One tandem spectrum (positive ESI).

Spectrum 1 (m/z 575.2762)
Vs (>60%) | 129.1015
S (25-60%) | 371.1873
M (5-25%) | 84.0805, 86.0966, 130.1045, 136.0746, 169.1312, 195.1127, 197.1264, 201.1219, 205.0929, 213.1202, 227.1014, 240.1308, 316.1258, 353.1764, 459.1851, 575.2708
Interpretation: By mass alone: 86.0966 C5H12N+, 84.0805 C5H10N+. It comes off at 3.3 min.

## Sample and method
Source given for the study: food metagenome
Instrument: maXis
Material: food and beverage
Extract: ethanol
Method: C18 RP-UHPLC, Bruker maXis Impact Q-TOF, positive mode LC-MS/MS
Project: Global Foodomics dataset 3500
Accession: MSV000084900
